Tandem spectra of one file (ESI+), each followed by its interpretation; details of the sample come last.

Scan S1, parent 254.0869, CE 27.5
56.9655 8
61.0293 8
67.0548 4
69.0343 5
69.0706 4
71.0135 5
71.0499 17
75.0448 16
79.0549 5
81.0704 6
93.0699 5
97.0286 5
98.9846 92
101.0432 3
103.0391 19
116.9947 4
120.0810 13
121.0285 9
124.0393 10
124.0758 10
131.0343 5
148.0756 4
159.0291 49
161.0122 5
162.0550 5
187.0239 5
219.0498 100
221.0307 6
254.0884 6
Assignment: Best ion formula, uncertain: C8H16NO8+. This spectrum alone may not be enough to confirm it. (p = 0.78).
Chance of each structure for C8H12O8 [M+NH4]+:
- 8% COC(=O)C(O)C(O)(CC(=O)O)C(=O)OC
- 3% COC(=O)C1OC(O)C(O)OC1C(=O)OC (in silico)
- 89% something else
Fragment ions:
- 61.0293 C2H5O2+
- 67.0548 C5H7+
- 69.0343 C4H5O+
- 69.0706 C5H9+
- 71.0135 C3H3O2+
- 71.0499 C4H7O+
- 75.0448 C3H7O2+
- 79.0549 C6H7+
- 81.0704 C6H9+
- 93.0699 C7H9+
- 97.0286 C5H5O2+
- 103.0391 C4H7O3+
- 121.0285 C7H5O2+
- 131.0343 C5H7O4+
- 159.0291 C6H7O5+ loss of C2H9NO3
- 187.0239 C7H7O6+ loss of CH9NO2
- 219.0498 C8H11O7+ loss of H2O + NH3
- 254.0884 precursor

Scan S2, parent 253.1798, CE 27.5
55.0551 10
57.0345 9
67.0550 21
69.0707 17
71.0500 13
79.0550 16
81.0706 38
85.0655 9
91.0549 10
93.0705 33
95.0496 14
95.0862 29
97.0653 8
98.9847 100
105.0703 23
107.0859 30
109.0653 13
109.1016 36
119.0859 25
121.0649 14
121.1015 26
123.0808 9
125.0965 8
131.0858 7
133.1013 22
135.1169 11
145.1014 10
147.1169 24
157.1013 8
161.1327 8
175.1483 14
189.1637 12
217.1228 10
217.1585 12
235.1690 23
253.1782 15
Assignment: The ion is C15H25O3+. (p = 1.00).
Fragment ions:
- 55.0551 C4H7+
- 57.0345 C3H5O+
- 67.0550 C5H7+
- 69.0707 C5H9+
- 71.0500 C4H7O+
- 79.0550 C6H7+
- 81.0706 C6H9+
- 85.0655 C5H9O+
- 91.0549 C7H7+
- 93.0705 C7H9+
- 95.0496 C6H7O+
- 95.0862 C7H11+
- 97.0653 C6H9O+
- 105.0703 C8H9+
- 107.0859 C8H11+
- 109.0653 C7H9O+
- 109.1016 C8H13+
- 119.0859 C9H11+
- 121.0649 C8H9O+
- 121.1015 C9H13+
- 123.0808 C8H11O+
- 125.0965 C8H13O+
- 131.0858 C10H11+
- 133.1013 C10H13+
- 135.1169 C10H15+
- 147.1169 C11H15+
- 157.1013 C12H13+ loss of C3H12O3
- 161.1327 C12H17+ loss of C3H8O3
- 175.1483 C13H19+ loss of C2H6O3
- 189.1637 C14H21+ loss of CH2O2 + H2O
- 217.1585 C15H21O+ loss of 2 H2O
- 235.1690 C15H23O2+ loss of H2O
- 253.1782 precursor

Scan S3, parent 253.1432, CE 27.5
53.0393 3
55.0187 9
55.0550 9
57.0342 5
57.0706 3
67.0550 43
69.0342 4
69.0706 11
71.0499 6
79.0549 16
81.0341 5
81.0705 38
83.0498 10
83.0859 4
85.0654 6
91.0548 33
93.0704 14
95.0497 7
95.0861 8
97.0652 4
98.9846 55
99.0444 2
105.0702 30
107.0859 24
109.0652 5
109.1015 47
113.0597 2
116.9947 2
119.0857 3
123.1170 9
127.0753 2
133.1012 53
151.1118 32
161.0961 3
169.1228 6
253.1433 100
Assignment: The ion is C14H21O4+. (p = 0.99).
Fragment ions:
- 53.0393 C4H5+
- 55.0187 C3H3O+
- 55.0550 C4H7+
- 57.0342 C3H5O+
- 57.0706 C4H9+
- 67.0550 C5H7+
- 69.0342 C4H5O+
- 69.0706 C5H9+
- 71.0499 C4H7O+
- 79.0549 C6H7+
- 81.0341 C5H5O+
- 81.0705 C6H9+
- 83.0498 C5H7O+
- 83.0859 C6H11+
- 85.0654 C5H9O+
- 91.0548 C7H7+
- 93.0704 C7H9+
- 95.0497 C6H7O+
- 95.0861 C7H11+
- 97.0652 C6H9O+
- 99.0444 C5H7O2+
- 105.0702 C8H9+
- 107.0859 C8H11+
- 109.0652 C7H9O+
- 109.1015 C8H13+
- 113.0597 C6H9O2+
- 119.0857 C9H11+
- 123.1170 C9H15+
- 127.0753 C7H11O2+
- 133.1012 C10H13+
- 151.1118 C10H15O+
- 161.0961 C11H13O+ loss of C3H8O3
- 169.1228 C10H17O2+ loss of C4H4O2
- 253.1433 precursor

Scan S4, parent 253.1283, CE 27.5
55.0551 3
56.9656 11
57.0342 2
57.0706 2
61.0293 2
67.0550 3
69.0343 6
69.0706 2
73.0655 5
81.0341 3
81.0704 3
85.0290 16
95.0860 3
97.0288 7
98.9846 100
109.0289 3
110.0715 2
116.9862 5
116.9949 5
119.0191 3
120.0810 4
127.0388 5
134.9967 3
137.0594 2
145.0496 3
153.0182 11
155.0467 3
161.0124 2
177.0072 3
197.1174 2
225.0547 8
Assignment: Ion C10H21O7+, likely [M+H]+ of C10H20O7; structure open. Much of the strong signal is not assigned to this ion.

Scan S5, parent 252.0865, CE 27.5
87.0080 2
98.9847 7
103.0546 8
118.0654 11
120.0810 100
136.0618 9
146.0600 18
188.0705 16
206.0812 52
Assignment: Likely n-carboxyacetyl-d-phenylalanine, O=C(O)CC(=O)NC(Cc1ccccc1)C(=O)O (C12H13NO5, [M+H]+). Class: Carboxylic acids and derivatives. (p = 0.75).
Chance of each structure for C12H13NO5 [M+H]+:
- 75% n-carboxyacetyl-d-phenylalanine, O=C(O)CC(=O)NC(Cc1ccccc1)C(=O)O
- 25% something else
Fragment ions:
- 103.0546 C8H7+
- 118.0654 C8H8N+
- 120.0810 C8H10N+ phenylalanine immonium
- 146.0600 C9H8NO+
- 188.0705 C11H10NO2+ loss of CH2O2 + H2O
- 206.0812 C11H12NO3+ loss of CH2O2

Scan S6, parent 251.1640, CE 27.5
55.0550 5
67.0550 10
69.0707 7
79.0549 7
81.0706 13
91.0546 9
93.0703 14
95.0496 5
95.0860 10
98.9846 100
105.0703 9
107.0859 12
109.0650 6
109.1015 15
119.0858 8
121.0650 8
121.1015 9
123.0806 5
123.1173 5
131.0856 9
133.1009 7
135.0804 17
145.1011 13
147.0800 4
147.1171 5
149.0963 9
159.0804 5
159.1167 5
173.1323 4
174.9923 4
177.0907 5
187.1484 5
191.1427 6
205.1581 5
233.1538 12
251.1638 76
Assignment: The ion is C15H23O3+. (p = 1.00).
Fragment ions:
- 55.0550 C4H7+
- 67.0550 C5H7+
- 69.0707 C5H9+
- 79.0549 C6H7+
- 81.0706 C6H9+
- 91.0546 C7H7+
- 93.0703 C7H9+
- 95.0496 C6H7O+
- 95.0860 C7H11+
- 105.0703 C8H9+
- 107.0859 C8H11+
- 109.0650 C7H9O+
- 109.1015 C8H13+
- 119.0858 C9H11+
- 121.0650 C8H9O+
- 121.1015 C9H13+
- 123.0806 C8H11O+
- 123.1173 C9H15+
- 131.0856 C10H11+
- 133.1009 C10H13+
- 135.0804 C9H11O+
- 145.1011 C11H13+
- 147.0800 C10H11O+
- 147.1171 C11H15+
- 149.0963 C10H13O+
- 159.1167 C12H15+ loss of C3H8O3
- 173.1323 C13H17+ loss of C2H6O3
- 177.0907 C11H13O2+ loss of C4H10O
- 187.1484 C14H19+ loss of CH2O2 + H2O
- 191.1427 C13H19O+ loss of C2H4O2
- 205.1581 C14H21O+ loss of CH2O2
- 233.1538 C15H21O2+ loss of H2O
- 251.1638 precursor

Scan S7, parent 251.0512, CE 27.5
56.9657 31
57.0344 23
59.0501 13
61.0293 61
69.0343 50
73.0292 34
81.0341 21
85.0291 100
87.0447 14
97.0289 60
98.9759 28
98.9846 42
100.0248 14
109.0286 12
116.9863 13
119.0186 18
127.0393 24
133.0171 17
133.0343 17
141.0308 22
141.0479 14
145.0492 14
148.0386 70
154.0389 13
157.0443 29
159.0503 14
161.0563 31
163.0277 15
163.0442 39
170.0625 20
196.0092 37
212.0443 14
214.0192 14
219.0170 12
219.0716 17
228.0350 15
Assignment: Small ions: 127.0393 C6H7O3+, 109.0286 C6H5O2+, 97.0289 C5H5O2+.

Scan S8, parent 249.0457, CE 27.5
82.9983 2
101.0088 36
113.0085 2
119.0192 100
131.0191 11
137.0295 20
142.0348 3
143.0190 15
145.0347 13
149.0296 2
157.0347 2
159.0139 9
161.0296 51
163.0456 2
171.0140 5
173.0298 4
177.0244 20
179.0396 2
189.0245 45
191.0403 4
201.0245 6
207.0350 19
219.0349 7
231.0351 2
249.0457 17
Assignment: Losses from the precursor: C2H2O to 207.0350, C2H4O2 to 189.0245.

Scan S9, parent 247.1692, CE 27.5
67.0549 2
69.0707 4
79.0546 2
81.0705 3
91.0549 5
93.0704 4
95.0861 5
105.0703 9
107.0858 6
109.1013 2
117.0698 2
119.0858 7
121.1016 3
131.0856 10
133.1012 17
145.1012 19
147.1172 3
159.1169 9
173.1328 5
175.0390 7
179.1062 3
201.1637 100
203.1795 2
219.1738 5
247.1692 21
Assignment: Ion C16H23O2+, likely [M+H]+ of C16H22O2; structure open. (p = 0.71).
Fragment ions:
- 69.0707 C5H9+
- 91.0549 C7H7+
- 93.0704 C7H9+
- 95.0861 C7H11+
- 105.0703 C8H9+
- 107.0858 C8H11+
- 119.0858 C9H11+
- 131.0856 C10H11+
- 133.1012 C10H13+
- 145.1012 C11H13+
- 159.1169 C12H15+ loss of C4H8O2
- 173.1328 C13H17+ loss of C3H6O2
- 201.1637 C15H21+ loss of CH2O2
- 219.1738 C15H23O+ loss of CO
- 247.1692 precursor

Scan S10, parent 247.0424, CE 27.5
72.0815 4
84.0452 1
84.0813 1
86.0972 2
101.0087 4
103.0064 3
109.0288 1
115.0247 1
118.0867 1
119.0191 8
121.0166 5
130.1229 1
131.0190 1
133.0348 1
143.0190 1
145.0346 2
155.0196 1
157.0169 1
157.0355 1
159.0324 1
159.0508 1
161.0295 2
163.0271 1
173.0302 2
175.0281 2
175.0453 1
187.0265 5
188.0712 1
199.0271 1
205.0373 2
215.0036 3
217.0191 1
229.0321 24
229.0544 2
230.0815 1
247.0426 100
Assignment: Best ion formula, uncertain: C7H12NaO8+. This spectrum alone may not be enough to confirm it.

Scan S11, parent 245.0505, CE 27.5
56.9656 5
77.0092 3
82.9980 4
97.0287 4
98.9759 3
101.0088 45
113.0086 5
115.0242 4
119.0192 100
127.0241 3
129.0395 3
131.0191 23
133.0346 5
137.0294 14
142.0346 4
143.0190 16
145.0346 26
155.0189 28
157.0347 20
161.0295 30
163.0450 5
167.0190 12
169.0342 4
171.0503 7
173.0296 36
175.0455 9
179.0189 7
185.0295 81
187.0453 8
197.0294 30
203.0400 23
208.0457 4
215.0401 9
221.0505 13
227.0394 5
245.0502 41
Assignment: Losses from the precursor: C2H2O to 203.0400, C2H4O2 to 185.0295.

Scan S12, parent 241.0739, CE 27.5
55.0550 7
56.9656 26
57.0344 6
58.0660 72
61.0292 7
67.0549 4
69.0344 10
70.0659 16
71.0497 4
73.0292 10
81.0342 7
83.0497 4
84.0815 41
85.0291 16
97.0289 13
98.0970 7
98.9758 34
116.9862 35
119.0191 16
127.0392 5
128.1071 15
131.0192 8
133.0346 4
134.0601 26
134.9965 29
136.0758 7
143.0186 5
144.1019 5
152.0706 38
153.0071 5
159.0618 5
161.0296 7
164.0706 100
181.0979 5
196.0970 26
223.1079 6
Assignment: Small ions: 152.0706 C8H10NO2+, 136.0758 C8H10NO+, 98.0970 C6H12N+, 97.0289 C5H5O2+.

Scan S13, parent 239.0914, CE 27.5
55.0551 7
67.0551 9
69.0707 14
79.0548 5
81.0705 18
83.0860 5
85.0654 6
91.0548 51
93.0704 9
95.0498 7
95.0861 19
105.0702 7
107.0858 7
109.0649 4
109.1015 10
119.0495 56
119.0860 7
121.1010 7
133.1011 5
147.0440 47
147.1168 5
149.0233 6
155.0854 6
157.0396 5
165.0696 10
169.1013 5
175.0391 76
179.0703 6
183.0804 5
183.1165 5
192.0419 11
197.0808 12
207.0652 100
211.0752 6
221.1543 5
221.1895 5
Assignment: [M+H]+ of C12H14O5; best candidate, uncertain: Methyl sinapate, COC(=O)C=Cc1cc(OC)c(O)c(OC)c1. Class: Cinnamic acids and derivatives. (p = 0.67).
Chance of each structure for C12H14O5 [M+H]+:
- 67% Methyl sinapate, COC(=O)C=Cc1cc(OC)c(O)c(OC)c1
- 9% methyl 5-hydroxy-4-methoxy-2-(1-methoxyethenyl)benzoate, C=C(OC)c1cc(OC)c(O)cc1C(=O)OC
- 24% something else
Fragment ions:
- 55.0551 C4H7+
- 67.0551 C5H7+
- 69.0707 C5H9+
- 79.0548 C6H7+
- 81.0705 C6H9+
- 83.0860 C6H11+
- 85.0654 C5H9O+
- 91.0548 C7H7+
- 93.0704 C7H9+
- 95.0498 C6H7O+
- 95.0861 C7H11+
- 105.0702 C8H9+
- 107.0858 C8H11+
- 109.0649 C7H9O+
- 109.1015 C8H13+
- 119.0495 C8H7O+
- 119.0860 C9H11+
- 121.1010 C9H13+
- 133.1011 C10H13+
- 147.0440 C9H7O2+ loss of C3H8O3
- 149.0233 C8H5O3+ loss of C4H10O2
- 175.0391 C10H7O3+ loss of C2H8O2
- 179.0703 C10H11O3+ loss of C2H4O2
- 192.0419 C10H8O4+•
- 197.0808 C10H13O4+ loss of C2H2O
- 207.0652 C11H11O4+ loss of CH4O

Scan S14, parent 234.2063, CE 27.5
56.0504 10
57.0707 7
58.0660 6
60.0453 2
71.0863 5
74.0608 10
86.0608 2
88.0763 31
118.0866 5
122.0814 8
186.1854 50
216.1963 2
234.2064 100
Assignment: [M+H]+ of C12H27NO3; best candidate, uncertain: N,N-bis(2-hydroxyethyl)octan-1-amine oxide, CCCCCCCC[N+]([O-])(CCO)CCO. Class: Organonitrogen compounds. (p = 0.53).
Chance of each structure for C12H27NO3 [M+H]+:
- 53% N,N-bis(2-hydroxyethyl)octan-1-amine oxide, CCCCCCCC[N+]([O-])(CCO)CCO
- 3% CCCCC(CC)C[N+]([O-])(CCO)CCO (in silico)
- 44% something else
Fragment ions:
- 56.0504 C3H6N+
- 57.0707 C4H9+
- 58.0660 C3H8N+
- 71.0863 C5H11+
- 74.0608 C3H8NO+
- 88.0763 C4H10NO+
- 118.0866 C5H12NO2+
- 122.0814 C4H12NO3+
- 186.1854 C11H24NO+ loss of CH4O2
- 234.2064 precursor

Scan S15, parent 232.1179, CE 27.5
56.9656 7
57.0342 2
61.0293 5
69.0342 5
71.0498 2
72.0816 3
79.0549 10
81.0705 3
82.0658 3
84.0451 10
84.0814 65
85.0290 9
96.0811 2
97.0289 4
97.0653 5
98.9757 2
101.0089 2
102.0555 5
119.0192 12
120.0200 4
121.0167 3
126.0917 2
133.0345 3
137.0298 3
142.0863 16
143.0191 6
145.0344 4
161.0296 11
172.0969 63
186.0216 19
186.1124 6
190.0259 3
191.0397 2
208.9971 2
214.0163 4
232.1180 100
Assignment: Ion C10H18NO5+, likely [M+H]+ of C10H17NO5; structure open. (p = 0.81).
Fragment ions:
- 61.0293 C2H5O2+
- 69.0342 C4H5O+
- 72.0816 C4H10N+
- 79.0549 C6H7+
- 81.0705 C6H9+
- 82.0658 C5H8N+
- 84.0451 C4H6NO+
- 84.0814 C5H10N+
- 85.0290 C4H5O2+
- 97.0289 C5H5O2+
- 97.0653 C6H9O+
- 102.0555 C4H8NO2+
- 142.0863 C7H12NO2+ loss of C3H6O3
- 172.0969 C8H14NO3+ loss of C2H4O2
- 186.1124 C9H16NO3+ loss of CH2O2
- 232.1180 precursor

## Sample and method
Organism listed for the study: Carya illinoinensis
Instrument: Q Exactive
Dataset: Reference metabolome of Carya illinoinensis, several tissues, redundant spectra removed
